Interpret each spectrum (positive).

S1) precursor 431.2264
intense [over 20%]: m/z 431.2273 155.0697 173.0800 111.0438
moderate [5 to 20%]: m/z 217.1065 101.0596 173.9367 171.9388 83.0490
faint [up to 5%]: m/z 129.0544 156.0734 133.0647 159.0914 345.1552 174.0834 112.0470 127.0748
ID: Ion formula probably C21H35O9+. This ion alone may not settle the call. Confidence 0.76. Retention 494 s.
Assigned peaks: 83.0490 C5H7O+ | 101.0596 C5H9O2+ | 111.0438 C6H7O2+ | 127.0748 C7H11O2+ | 129.0544 C6H9O3+ | 133.0647 C9H9O+ | 155.0697 C8H11O3+ | 173.0800 C8H13O4+ | 217.1065 C10H17O5+ | 345.1552 C16H25O8+ (C5H10O lost) | 431.2273 C21H35O9+ precursor

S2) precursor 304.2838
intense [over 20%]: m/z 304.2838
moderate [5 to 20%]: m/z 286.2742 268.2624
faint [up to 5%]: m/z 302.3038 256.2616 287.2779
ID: Ion C17H38NO3+, likely [M+H]+ of C17H37NO3; structure open. Confidence 0.77. Retention 502 s.
Assigned peaks: 268.2624 C17H34NO+ (2 H2O lost) | 286.2742 C17H36NO2+ (H2O lost) | 304.2838 C17H38NO3+ precursor

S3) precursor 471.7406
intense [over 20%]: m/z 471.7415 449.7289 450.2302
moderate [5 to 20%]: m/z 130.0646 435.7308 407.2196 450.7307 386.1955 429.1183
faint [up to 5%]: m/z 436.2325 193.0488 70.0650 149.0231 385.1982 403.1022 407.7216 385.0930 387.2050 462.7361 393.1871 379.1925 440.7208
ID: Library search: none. No confident formula. By mass alone: 130.0646 C9H8N+, 70.0650 C4H8N+. Possible markers: 130.0646 (indole methylene). Retention 511 s.

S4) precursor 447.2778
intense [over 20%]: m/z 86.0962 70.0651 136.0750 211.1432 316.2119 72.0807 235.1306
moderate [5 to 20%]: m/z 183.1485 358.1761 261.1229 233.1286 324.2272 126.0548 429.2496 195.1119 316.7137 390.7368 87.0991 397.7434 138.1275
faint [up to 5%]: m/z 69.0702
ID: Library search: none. No confident formula. By mass alone: 138.1275 C9H16N+, 126.0548 C6H8NO2+, 86.0962 C5H12N+, 72.0807 C4H10N+, 70.0651 C4H8N+. Possible markers: 86.0962 (leucine or isoleucine immonium), 70.0651 (proline immonium). Retention 523 s.

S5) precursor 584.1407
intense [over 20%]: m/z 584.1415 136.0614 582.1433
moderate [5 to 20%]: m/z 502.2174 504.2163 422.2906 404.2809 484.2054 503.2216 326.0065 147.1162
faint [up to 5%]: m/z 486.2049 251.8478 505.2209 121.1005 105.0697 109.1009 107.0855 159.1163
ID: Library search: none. No confident formula. By mass alone: 159.1163 C12H15+, 147.1162 C11H15+, 136.0614 C5H6N5+, 121.1005 C9H13+, 109.1009 C8H13+, 107.0855 C8H11+, 105.0697 C8H9+. Possible markers: 136.0614 (protonated adenine). Retention 528 s.

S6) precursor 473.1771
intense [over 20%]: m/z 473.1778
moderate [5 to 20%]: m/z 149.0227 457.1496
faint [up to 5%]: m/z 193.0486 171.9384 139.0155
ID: Ion C23H30NaO9+, likely [M+Na]+ of C23H30O9; structure open. This ion alone may not settle the call. Confidence 0.82. Retention 529 s.
Assigned peaks: 149.0227 C8H5O3+ | 193.0486 C10H9O4+ | 473.1778 C23H30NaO9+ precursor

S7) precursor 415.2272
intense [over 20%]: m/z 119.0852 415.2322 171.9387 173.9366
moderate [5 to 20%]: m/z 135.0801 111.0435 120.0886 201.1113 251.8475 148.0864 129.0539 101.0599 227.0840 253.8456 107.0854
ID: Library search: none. No confident formula. By mass alone: 148.0864 C8H10N3+, 135.0801 C9H11O+, 119.0852 C9H11+, 107.0854 C8H11+, 101.0599 C5H9O2+. Retention 550 s.

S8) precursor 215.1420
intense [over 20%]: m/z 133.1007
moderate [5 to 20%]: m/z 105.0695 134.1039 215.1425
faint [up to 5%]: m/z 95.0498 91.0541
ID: Ion C15H19O+, likely [M+H]+ of C15H18O; structure open. Confidence 0.83. Retention 593 s.
Assigned peaks: 95.0498 C6H7O+ | 105.0695 C8H9+ | 133.1007 C10H13+ (C5H6O lost) | 215.1425 C15H19O+ precursor

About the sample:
Sample origin: Stylissa (sponge)
Method: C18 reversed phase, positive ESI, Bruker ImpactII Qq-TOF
Extract: dichloromethane-methanol (1:1)
Setting: Guam
Material: frozen sponge tissue
Project: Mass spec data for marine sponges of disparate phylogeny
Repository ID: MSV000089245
